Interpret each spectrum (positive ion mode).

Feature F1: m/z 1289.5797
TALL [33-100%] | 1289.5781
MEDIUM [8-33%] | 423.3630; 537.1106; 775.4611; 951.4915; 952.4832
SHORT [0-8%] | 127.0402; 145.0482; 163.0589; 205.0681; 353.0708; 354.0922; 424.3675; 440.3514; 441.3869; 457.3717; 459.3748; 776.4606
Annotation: Likely formula C59H94O29 ([M+Na]+, ion C59H94NaO29+). This ion alone may not settle the call. RT = 4.7 min.
Peak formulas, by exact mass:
  1289.5781 C59H94NaO29+ precursor
  951.4915 C38H79O26+
  457.3717 C30H49O3+
  354.0922 C23H14O4+•
  353.0708 C10H18NaO12+
  145.0482 C4H10NaO4+
  127.0402 C6H7O3+

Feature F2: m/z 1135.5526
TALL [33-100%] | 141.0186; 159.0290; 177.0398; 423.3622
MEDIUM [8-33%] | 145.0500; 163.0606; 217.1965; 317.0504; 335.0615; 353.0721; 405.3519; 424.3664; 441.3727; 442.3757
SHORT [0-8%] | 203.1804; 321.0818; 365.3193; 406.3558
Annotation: Likely formula C54H86O25 ([M+H]+, ion C54H87O25+). RT = 4.7 min.
Peak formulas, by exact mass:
  353.0721 C12H17O12+
  335.0615 C12H15O11+
  217.1965 C16H25+
  203.1804 C15H23+
  177.0398 C6H9O6+
  163.0606 C6H11O5+
  159.0290 C6H7O5+
  145.0500 C6H9O4+
  141.0186 C6H5O4+

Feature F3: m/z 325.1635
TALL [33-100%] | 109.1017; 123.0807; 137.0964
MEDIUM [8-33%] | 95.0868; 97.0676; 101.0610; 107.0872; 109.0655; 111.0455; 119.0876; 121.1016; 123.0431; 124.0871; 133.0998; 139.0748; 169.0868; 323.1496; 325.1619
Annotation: Low-mass fragments fit 124.0871 C6H10N3+, 121.1016 C9H13+, 111.0455 C6H7O2+, 109.1017 C8H13+, 109.0655 C7H9O+, 101.0610 C5H9O2+, 95.0868 C7H11+. RT = 10.9 min

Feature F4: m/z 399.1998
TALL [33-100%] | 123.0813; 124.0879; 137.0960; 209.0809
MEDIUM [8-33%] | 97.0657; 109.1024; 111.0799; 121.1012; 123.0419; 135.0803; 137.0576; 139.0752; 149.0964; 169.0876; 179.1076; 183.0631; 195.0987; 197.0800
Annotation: Low-mass fragments fit 169.0876 C9H13O3+, 121.1012 C9H13+, 109.1024 C8H13+, 97.0657 C6H9O+. RT = 10.8 min

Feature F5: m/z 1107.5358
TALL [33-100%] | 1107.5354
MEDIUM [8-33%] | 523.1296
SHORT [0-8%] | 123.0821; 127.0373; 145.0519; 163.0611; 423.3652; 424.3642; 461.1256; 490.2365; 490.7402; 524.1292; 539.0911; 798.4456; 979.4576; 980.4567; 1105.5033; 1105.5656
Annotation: Likely formula C54H84O22 ([M+Na]+, ion C54H84NaO22+). RT = 6.0 min

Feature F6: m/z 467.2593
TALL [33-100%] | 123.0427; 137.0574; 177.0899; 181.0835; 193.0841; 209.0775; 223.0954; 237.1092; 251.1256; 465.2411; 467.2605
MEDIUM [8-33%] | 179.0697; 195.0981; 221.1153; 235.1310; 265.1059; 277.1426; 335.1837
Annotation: Not annotated. RT = 12.9 min

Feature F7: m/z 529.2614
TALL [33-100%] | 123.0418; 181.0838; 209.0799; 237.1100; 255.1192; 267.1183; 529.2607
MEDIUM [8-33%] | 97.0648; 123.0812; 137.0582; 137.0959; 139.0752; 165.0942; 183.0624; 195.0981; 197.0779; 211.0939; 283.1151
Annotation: No confident match or formula. RT = 9.7 min

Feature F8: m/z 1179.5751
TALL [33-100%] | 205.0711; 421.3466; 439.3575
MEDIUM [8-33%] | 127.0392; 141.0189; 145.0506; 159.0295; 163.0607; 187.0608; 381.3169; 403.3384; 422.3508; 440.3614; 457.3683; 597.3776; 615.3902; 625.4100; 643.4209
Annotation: Likely formula C56H90O26 ([M+H]+, ion C56H91O26+). RT = 4.6 min

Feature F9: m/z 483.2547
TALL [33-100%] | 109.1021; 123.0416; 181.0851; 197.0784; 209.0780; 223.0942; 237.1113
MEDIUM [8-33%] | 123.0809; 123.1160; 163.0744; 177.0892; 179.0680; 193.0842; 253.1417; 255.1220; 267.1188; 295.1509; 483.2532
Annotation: Low-mass fragments fit 109.1021 C8H13+. RT = 9.6 min

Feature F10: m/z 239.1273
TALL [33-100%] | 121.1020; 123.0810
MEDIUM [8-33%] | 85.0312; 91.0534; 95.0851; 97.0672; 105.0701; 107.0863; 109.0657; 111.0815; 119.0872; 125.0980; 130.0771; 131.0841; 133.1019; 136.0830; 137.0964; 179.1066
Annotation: Best ion formula, uncertain: C13H19O4+. This ion alone may not settle the call. RT = 10.8 min.
Peak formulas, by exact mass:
  137.0964 C9H13O+
  133.1019 C10H13+
  121.1020 C9H13+
  119.0872 C9H11+
  111.0815 C7H11O+
  109.0657 C7H9O+
  107.0863 C8H11+
  105.0701 C8H9+

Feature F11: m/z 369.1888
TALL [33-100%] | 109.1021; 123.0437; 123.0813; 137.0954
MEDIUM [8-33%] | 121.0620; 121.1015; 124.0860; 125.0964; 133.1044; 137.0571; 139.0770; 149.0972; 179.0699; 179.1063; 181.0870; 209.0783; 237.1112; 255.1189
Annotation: Best ion formula, uncertain: C17H30NaO7+. This ion alone may not settle the call. RT = 11.3 min.
Peak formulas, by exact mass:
  179.1063 C9H16NaO2+
  179.0699 C8H12NaO3+
  149.0972 C10H13O+
  139.0770 C8H11O2+
  137.0954 C7H14NaO+
  125.0964 C8H13O+
  121.1015 C9H13+
  109.1021 C8H13+

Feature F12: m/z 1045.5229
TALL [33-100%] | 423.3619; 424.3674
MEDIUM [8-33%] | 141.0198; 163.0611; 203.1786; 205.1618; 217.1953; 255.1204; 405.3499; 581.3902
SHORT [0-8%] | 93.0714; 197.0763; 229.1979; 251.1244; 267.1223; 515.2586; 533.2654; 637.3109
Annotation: Low-mass fragments fit 141.0198 C6H5O4+. RT = 5.5 min

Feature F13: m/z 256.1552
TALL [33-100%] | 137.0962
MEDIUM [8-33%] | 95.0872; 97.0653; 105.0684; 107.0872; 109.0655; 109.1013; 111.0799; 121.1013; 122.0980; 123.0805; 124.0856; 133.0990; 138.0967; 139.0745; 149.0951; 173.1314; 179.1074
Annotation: Ranked ion formulas (unconfirmed): C13H22NO4+ (score 0.86, explains 45%). If C13H22NO4+: peaks explained: 179.1074 C11H15O2+, 137.0962 C9H13O+, 122.0980 C8H12N+, 121.1013 C9H13+, 109.1013 C8H13+, 109.0655 C7H9O+, 107.0872 C8H11+, 97.0653 C6H9O+. RT = 9.3 min

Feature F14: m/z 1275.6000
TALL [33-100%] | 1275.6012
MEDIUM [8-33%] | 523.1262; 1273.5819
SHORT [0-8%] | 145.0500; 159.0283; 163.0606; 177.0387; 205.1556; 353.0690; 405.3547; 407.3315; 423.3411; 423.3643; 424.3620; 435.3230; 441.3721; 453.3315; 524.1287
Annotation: Best ion formula, uncertain: C59H96NaO28+. A better scan would help confirm this. RT = 4.7 min

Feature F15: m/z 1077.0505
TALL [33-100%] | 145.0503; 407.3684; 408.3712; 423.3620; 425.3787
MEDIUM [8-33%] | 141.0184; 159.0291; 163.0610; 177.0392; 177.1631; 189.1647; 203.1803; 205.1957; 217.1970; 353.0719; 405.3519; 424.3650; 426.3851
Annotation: Unknown. RT = 6.1 min

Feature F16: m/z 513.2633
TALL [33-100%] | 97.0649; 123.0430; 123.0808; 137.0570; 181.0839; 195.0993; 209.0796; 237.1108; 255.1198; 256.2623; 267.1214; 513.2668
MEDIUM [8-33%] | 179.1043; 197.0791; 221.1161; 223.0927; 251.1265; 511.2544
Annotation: No confident match or formula. RT = 10.2 min

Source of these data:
Source given for the study: food metagenome
MS platform: maXis
Extract: ethanol
Method: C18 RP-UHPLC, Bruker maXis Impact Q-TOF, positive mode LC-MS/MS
Material: food and beverage
Title: Global Foodomics dataset 3500
